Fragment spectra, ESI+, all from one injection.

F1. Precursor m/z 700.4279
4-15% | 87.0442 [C4H7O2+]; 88.0218; 93.0704 [C7H9+]; 107.0694 [C4H11O3+]; 119.0493 [C8H7O+]; 119.0862 [C9H11+]; 131.0709 [C6H11O3+]; 131.0857 [C10H11+]; 147.0804 [C10H11O+]; 149.0964 [C10H13O+]; 165.0913 [C10H13O2+]; 221.1380 [C10H21O5+]; 225.1273 [C16H17O+]; 371.1597; 403.9568; 404.9523; 512.7007; 644.4319; 683.3990 [C36H59O12+ loss of NH3]
15-50% | 74.0965; 116.0532; 130.1589; 177.1125 [C8H17O4+]; 269.1533 [C18H21O2+]
50-100% | 89.0599 [C4H9O2+]; 105.0703 [C8H9+]; 121.0650 [C8H9O+]; 133.0859 [C6H13O3+]
Annotation: Tentative composition C36H62NO12+. Eluted at 416 s.

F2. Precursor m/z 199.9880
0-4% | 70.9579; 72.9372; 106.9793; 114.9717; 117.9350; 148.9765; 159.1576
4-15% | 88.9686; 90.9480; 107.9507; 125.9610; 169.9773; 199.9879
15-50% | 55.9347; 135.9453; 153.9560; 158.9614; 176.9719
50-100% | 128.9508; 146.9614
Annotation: Likely inorganic or metal-containing ion. Eluted at 303 s.

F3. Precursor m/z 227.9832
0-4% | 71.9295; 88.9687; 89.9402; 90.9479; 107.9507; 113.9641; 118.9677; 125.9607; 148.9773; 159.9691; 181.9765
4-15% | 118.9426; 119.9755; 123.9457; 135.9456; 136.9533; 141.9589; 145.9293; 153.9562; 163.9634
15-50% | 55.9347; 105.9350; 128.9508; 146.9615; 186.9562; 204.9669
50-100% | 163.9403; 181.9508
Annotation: Likely inorganic or metal-containing ion. Eluted at 797 s.

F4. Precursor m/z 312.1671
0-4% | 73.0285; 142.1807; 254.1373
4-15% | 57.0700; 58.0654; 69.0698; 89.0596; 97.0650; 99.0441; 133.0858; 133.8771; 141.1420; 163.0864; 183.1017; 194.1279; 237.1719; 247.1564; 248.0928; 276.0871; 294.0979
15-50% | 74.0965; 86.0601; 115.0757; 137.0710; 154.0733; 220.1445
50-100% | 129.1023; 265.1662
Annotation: Small ions: 115.0757 C6H11O2+, 97.0650 C6H9O+, 89.0596 C4H9O2+, 86.0601 C4H8NO+, 74.0965 C4H12N+, 69.0698 C5H9+, 58.0654 C3H8N+, 57.0700 C4H9+. Eluted at 162 s.

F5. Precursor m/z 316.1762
4-15% | 102.0680; 127.0755 [C7H11O2+]; 137.0961 [C9H13O+]; 183.1015 [C10H15O3+]; 237.1129 [C13H17O4+ loss of C2H9NO2]; 237.1481 [C14H21O3+ loss of CH5NO3]; 247.1325; 265.1081; 301.1281
15-50% | 73.0284 [C3H5O2+]; 74.0965; 80.0546; 97.0652 [C6H9O+]; 99.0444 [C5H7O2+]; 101.0601 [C5H9O2+]; 109.0651 [C7H9O+]; 115.0756 [C6H11O2+]; 123.0807 [C8H11O+]; 133.0859 [C6H13O3+]; 141.0909 [C8H13O2+]; 179.1067 [C11H15O2+]; 225.1122 [C12H17O4+ loss of C3H9NO2]; 265.1438; 283.1183; 283.1546
50-100% | 89.0599 [C4H9O2+]; 139.0753 [C8H11O2+]; 169.0860 [C9H13O3+]
Annotation: Tentative composition C15H26NO6+. Eluted at 222 s.

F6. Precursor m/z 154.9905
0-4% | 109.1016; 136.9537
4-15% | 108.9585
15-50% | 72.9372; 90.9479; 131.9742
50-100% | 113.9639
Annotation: Likely inorganic or metal-containing ion. Eluted at 800 s.

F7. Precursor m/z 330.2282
0-4% | 141.0911
4-15% | 95.0496 [C6H7O+]; 97.0650 [C6H9O+]; 99.0442 [C5H7O2+]; 103.0396 [C4H7O3+]; 109.0651 [C7H9O+]; 111.0442 [C6H7O2+]; 123.0803 [C8H11O+]; 125.0598 [C7H9O2+]; 125.0961 [C8H13O+]; 127.0754 [C7H11O2+]; 153.0907 [C9H13O2+]; 165.0910 [C10H13O2+]; 169.0858 [C9H13O3+]; 175.1121 [C12H15O+]; 191.1070; 207.1013; 211.1317; 235.0974; 237.1119; 249.1483 [C15H21O3+ loss of C2H11NO2]; 253.1072; 267.1596 [C15H23O4+ loss of C2H9NO]; 277.1429; 295.1544; 313.1287; 313.1650
50-100% | 74.0964
Annotation: Tentative composition C17H32NO5+. Eluted at 254 s.

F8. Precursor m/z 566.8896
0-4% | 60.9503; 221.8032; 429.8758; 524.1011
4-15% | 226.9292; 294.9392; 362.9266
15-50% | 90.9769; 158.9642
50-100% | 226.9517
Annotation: Likely inorganic or metal-containing ion. Eluted at 47 s.

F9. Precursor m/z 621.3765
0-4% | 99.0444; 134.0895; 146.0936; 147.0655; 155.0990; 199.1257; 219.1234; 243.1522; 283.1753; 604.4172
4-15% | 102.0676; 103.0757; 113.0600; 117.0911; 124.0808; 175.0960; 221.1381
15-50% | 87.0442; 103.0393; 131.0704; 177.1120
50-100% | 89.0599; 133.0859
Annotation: Small ions: 113.0600 C6H9O2+, 103.0393 C4H7O3+, 89.0599 C4H9O2+, 87.0442 C4H7O2+. Formula candidates: C31H58O10P+ (score 0.23, explains 94%). Eluted at 260 s.

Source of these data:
Study organism: Cyanobacteria
MS platform: Q Exactive
Study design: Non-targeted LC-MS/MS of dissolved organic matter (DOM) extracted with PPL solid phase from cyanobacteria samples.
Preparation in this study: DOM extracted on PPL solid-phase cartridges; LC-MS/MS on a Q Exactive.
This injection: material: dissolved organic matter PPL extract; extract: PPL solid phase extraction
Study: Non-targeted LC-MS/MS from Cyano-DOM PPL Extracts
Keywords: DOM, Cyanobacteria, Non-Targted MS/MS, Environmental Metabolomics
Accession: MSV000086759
